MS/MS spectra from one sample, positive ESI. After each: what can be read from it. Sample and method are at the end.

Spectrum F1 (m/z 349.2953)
81.0704	16	C6H9+
83.0862	8	C6H11+
85.1016	24	C6H13+
89.0602	100
91.0547	9	C7H7+
93.0703	16	C7H9+
95.0495	8	C6H7O+
95.0859	21	C7H11+
97.1016	9	C7H13+
99.0807	11	C6H11O+
107.0858	15	C8H11+
109.1015	14	C8H13+
119.0856	10	C9H11+
121.1012	11	C9H13+
133.0859	38
133.1009	11
140.0375	14
147.0802	14
151.1118	13	C10H15O+
195.1225	24	C8H19O5+
227.2001	19
277.2158	16
Call: [M+H]+ of C19H40O5; a weak lead is 2-[2-[2-(2-undecoxyethoxy)ethoxy]ethoxy]ethanol, CCCCCCCCCCCOCCOCCOCCOCCO or something close to it. Confidence 0.51. RT 311 s.
Candidates for C19H40O5 [M+H]+, with the chance of each: 51% 2-[2-[2-(2-undecoxyethoxy)ethoxy]ethoxy]ethanol, CCCCCCCCCCCOCCOCCOCCOCCO; 5% 2-[2-[2-[2-(3-methyldecoxy)ethoxy]ethoxy]ethoxy]ethanol, CCCCCCCC(C)CCOCCOCCOCCOCCO; 44% not listed

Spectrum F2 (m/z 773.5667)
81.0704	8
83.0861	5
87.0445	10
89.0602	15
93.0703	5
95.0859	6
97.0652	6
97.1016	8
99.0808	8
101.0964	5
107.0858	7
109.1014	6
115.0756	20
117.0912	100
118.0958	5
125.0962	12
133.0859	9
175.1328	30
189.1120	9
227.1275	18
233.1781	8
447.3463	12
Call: By mass alone: 117.0912 C6H13O2+, 115.0756 C6H11O2+, 109.1014 C8H13+, 107.0858 C8H11+, 101.0964 C6H13O+, 99.0808 C6H11O+, 97.1016 C7H13+, 97.0652 C6H9O+, 95.0859 C7H11+, 89.0602 C4H9O2+, 87.0445 C4H7O2+, 81.0704 C6H9+. Formula: undetermined. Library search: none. RT 309 s.

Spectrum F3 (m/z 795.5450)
87.0445	1	C4H7O2+
89.0601	1	C4H9O2+ (piece *COC(C)CO)
125.0962	1
133.0859	1
189.1145	1
227.1274	1	C12H19O4+
795.5434	100	C39H80NaO14+ (precursor)
Call: Likely CC(O)COC(C)COC(C)COC(C)COC(C)COC(C)COC(C)COC(C)COC(C)COC(C)COC(C)COC(C)COC(C)CO (C39H80O14, [M+Na]+). This ion alone may not settle the call. Confidence 0.71. RT 308 s.

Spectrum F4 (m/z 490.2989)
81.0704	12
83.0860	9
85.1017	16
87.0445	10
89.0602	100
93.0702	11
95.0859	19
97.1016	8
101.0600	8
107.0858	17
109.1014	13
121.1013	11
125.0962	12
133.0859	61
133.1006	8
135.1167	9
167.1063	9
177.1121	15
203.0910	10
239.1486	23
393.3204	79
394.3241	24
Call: By mass alone: 135.1167 C10H15+, 121.1013 C9H13+, 109.1014 C8H13+, 107.0858 C8H11+, 101.0600 C5H9O2+, 97.1016 C7H13+, 95.0859 C7H11+, 93.0702 C7H9+, 89.0602 C4H9O2+, 87.0445 C4H7O2+, 85.1017 C6H13+, 83.0860 C6H11+, 81.0704 C6H9+. Formula: undetermined. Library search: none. RT 312 s.

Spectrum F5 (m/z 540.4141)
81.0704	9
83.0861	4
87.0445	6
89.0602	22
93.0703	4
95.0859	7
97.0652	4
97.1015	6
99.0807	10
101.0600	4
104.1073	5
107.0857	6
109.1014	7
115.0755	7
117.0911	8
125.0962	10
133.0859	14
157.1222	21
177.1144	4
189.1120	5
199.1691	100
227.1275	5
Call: By mass alone: 117.0911 C6H13O2+, 115.0755 C6H11O2+, 109.1014 C8H13+, 107.0857 C8H11+, 99.0807 C6H11O+, 97.1015 C7H13+, 95.0859 C7H11+, 89.0602 C4H9O2+, 87.0445 C4H7O2+, 81.0704 C6H9+. Formula: undetermined. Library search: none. RT 307 s.

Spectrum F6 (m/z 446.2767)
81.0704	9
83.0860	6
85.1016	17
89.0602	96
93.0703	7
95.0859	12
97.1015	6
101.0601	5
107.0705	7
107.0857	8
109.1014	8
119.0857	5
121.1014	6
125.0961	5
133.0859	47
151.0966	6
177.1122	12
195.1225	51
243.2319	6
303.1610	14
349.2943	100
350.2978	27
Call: By mass alone: 121.1014 C9H13+, 119.0857 C9H11+, 109.1014 C8H13+, 107.0857 C8H11+, 107.0705 C4H11O3+, 101.0601 C5H9O2+, 97.1015 C7H13+, 95.0859 C7H11+, 93.0703 C7H9+, 89.0602 C4H9O2+, 85.1016 C6H13+, 83.0860 C6H11+, 81.0704 C6H9+. Formula: undetermined. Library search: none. RT 310 s.

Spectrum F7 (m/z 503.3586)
81.0704	3	C6H9+
83.0860	4	C6H11+
85.1017	3	C6H13+
87.0445	4	C4H7O2+
89.0601	18
93.0703	2	C7H9+
95.0859	4	C7H11+
97.1015	3	C7H13+
105.0701	2	C8H9+
107.0857	3	C8H11+
109.1013	3	C8H13+
121.0649	3	C8H9O+
121.1012	2	C9H13+
125.0961	4
133.0859	11
175.0968	2	C8H15O4+
177.1123	3
189.1124	2	C9H17O4+
213.1117	3	C11H17O4+
227.1268	3
227.2001	3	C14H27O2+
503.3570	100	C27H51O8+ (precursor)
Call: Ion formula probably C27H51O8+. This ion alone may not settle the call. Confidence 0.57. RT 316 s.

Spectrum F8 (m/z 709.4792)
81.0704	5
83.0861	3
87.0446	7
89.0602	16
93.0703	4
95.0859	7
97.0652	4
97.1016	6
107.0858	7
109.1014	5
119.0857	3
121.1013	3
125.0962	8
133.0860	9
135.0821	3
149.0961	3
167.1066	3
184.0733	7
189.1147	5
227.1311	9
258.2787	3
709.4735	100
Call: By mass alone: 149.0961 C10H13O+, 121.1013 C9H13+, 119.0857 C9H11+, 109.1014 C8H13+, 107.0858 C8H11+, 97.1016 C7H13+, 97.0652 C6H9O+, 95.0859 C7H11+, 93.0703 C7H9+, 89.0602 C4H9O2+, 87.0446 C4H7O2+, 83.0861 C6H11+, 81.0704 C6H9+. Formula: undetermined. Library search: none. RT 311 s.

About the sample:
Source given for the study: environmental samples
Instrument: Q Exactive
Preparation in this study: Surfaces swabbed with prewashed 50% ethanol swabs; extracts analyzed by LC-MS/MS on a Q Exactive in data-dependent mode.
Study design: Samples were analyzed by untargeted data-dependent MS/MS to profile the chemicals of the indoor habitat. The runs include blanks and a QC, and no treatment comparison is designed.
Run details: setting: roommates apartment; material: surface swab; extract: 50% ethanol swab
Data set: MS Human Habitat Group 4
Tags: Room, floor, furniture, environment
MassIVE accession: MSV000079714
